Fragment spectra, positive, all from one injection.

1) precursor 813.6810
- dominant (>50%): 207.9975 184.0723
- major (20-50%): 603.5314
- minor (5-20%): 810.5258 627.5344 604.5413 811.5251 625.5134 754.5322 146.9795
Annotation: Tentative composition C47H94N2O6P+. A better scan would help confirm this. It comes off at 9.0 min.

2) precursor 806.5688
- dominant (>50%): 184.0740 207.9976 146.9820 806.5678 [C46H81NO8P+ (precursor)]
- major (20-50%): 747.4940 [C43H72O8P+ (loss of C3H9N)] 623.5008 603.5400 [C42H69NO+•] 601.5179 [C39H69O4+] 748.4996
- minor (5-20%): 624.4979
Annotation: Likely formula C46H80NO8P ([M+H]+, ion C46H81NO8P+). It comes off at 9.4 min.

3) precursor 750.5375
- dominant (>50%): 184.0737
- minor (5-20%): 185.0761 747.5675 750.5433 [C41H78NNaO7P+ (precursor)] 146.9810 [C2H5NaO4P+] 707.4934 164.0097
- trace (<5%): 748.5856 708.4994 86.0952
Annotation: Tentative composition C41H78NNaO7P+. Another ion of the same compound would help confirm this. It comes off at 9.8 min.

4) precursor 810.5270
- dominant (>50%): 207.9972 [C3H8NNaO6P+] 629.5518 [C41H73O4+]
- major (20-50%): 184.0732
- minor (5-20%): 810.5264 [C42H78NNaO10P+ (precursor)] 603.5335 630.5536 604.5386 120.9649 605.5475 626.5821 [C40H77NNaO2+]
Annotation: Likely formula C42H78NO10P ([M+Na]+, ion C42H78NNaO10P+). A better scan would help confirm this. It comes off at 13.2 min.

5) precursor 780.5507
- dominant (>50%): 184.0732
- major (20-50%): 780.5490 [C42H80NNaO8P+ (precursor)] 146.9814 [C2H5NaO4P+] 721.4763 [C39H71NaO8P+ (loss of C3H9N)] 597.4880
- minor (5-20%): 575.5054 [C37H67O4+] 722.4809 598.4962 576.5024 86.0970 [C5H12N+]
Annotation: Tentative composition C42H80NNaO8P+. It comes off at 8.7 min.

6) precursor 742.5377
- dominant (>50%): 184.0734 603.5331 [C39H71O4+]
- major (20-50%): 604.5381
- minor (5-20%): 146.9818 683.4624 [C38H68O8P+ (loss of C3H9N)] 537.4893 [C34H65O4+] 742.5395 [C41H77NO8P+ (precursor)] 601.5168 [C39H69O4+] 605.5432
- trace (<5%): 684.4594 [C37H67NO8P+ (loss of C4H10)]
Annotation: Tentative composition C41H77NO8P+. It comes off at 9.9 min.

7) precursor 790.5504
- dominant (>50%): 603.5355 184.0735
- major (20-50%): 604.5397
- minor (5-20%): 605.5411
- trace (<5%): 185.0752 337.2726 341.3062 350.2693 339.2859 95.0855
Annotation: A weak lead: PS 36:2, C42H78NO10P, [M+H]+. The selected precursor is its M+2 isotope peak. It comes off at 9.0 min.

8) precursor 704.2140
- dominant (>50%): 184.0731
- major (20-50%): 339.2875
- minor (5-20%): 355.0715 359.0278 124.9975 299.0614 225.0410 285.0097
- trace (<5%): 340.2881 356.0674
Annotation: Likely siloxane background ion. It comes off at 10.0 min.

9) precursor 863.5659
- dominant (>50%): 603.5359 [C39H71O4+]
- major (20-50%): 604.5372
- minor (5-20%): 605.5428 283.0220 [C8H12O9P+] 806.5760
- trace (<5%): 123.1174 [C9H15+] 265.2541 339.2875 97.1016 109.1031
Annotation: Likely formula C45H83O13P ([M+H]+, ion C45H84O13P+). It comes off at 8.9 min.

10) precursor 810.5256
- dominant (>50%): 184.0732
- major (20-50%): 207.9980 [C3H8NNaO6P+] 629.5519 [C41H73O4+]
- minor (5-20%): 603.5293 810.5263 [C42H78NNaO10P+ (precursor)] 146.9844 [C4H4O4P+] 630.5551 748.4993 185.0753 625.5198
Annotation: Tentative composition C42H78NNaO10P+. Likely class: Glycerophospholipids. Another ion of the same compound would help confirm this. It comes off at 10.0 min.

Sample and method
Acquired on: maXis
Run details: method: C18 reverse phase, positive ESI, maXis Impact; run type: blank
Title: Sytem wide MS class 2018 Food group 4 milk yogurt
